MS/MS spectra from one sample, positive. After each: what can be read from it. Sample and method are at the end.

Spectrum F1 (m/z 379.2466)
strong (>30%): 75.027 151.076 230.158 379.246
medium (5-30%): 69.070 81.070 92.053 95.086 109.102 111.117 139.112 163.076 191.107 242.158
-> Low-mass fragments fit 139.112 C9H15O+, 111.117 C8H15+, 109.102 C8H13+, 95.086 C7H11+, 81.070 C6H9+, 69.070 C5H9+. Retention time: 280 s.

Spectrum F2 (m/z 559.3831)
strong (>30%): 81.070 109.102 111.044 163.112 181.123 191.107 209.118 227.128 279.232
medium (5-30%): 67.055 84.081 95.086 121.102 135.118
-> Low-mass fragments fit 163.112 C11H15O+, 135.118 C10H15+, 111.044 C6H7O2+, 109.102 C8H13+, 95.086 C7H11+, 84.081 C5H10N+, 81.070 C6H9+, 67.055 C5H7+. Possible markers: 84.081 (lysine or pipecolate immonium). Retention time: 292 s.

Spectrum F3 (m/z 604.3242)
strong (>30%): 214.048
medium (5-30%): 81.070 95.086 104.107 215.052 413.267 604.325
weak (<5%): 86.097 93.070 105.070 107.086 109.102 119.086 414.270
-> Ion C34H47NNaO7+, likely [M+Na]+ of C34H47NO7; structure open. Another ion of the same compound would help confirm this. Retention time: 301 s.
Peak assignments: m/z 81.070 C6H9+; m/z 95.086 C7H11+; m/z 104.107 C5H14NO+; m/z 214.048 C10H9NNaO3+; m/z 413.267 C24H38NaO4+; m/z 604.325 C34H47NNaO7+ precursor

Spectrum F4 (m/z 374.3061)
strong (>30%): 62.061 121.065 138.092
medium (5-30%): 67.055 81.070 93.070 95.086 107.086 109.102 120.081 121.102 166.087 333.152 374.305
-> Ion C24H40NO2+, likely [M+H]+ of C24H39NO2; structure open. Retention time: 332 s.
Peak assignments: m/z 62.061 C2H8NO+; m/z 67.055 C5H7+; m/z 81.070 C6H9+; m/z 93.070 C7H9+; m/z 95.086 C7H11+; m/z 107.086 C8H11+; m/z 109.102 C8H13+; m/z 120.081 C8H10N+; m/z 121.065 C8H9O+; m/z 138.092 C8H12NO+; m/z 166.087 C9H12NO2+; m/z 374.305 C24H40NO2+ precursor

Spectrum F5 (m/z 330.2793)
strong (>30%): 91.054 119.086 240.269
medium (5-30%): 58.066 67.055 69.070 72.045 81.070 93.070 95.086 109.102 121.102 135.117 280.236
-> Tentative composition C22H36NO+. Retention time: 337 s.
Peak assignments: m/z 58.066 C3H8N+; m/z 67.055 C5H7+; m/z 69.070 C5H9+; m/z 72.045 C3H6NO+; m/z 81.070 C6H9+; m/z 91.054 C7H7+; m/z 93.070 C7H9+; m/z 95.086 C7H11+; m/z 109.102 C8H13+; m/z 119.086 C9H11+; m/z 135.117 C10H15+

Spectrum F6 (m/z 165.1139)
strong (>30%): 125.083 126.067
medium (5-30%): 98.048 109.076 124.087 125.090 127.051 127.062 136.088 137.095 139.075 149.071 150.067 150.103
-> Tentative composition C8H13N4+. Much of the strong signal is not assigned to this ion. Retention time: 396 s.

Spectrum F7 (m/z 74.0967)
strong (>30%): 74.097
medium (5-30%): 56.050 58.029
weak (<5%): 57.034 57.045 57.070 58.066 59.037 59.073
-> Ion C4H12N+, likely [M+H]+ of C4H11N; structure open. Retention time: 430 s.

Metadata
Organism: Mus musculus
MS platform: Q-Exactive
Study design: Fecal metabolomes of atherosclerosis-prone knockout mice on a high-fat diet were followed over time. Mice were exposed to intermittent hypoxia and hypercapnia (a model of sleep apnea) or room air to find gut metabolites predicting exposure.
Material: feces
Study: assorted dataset
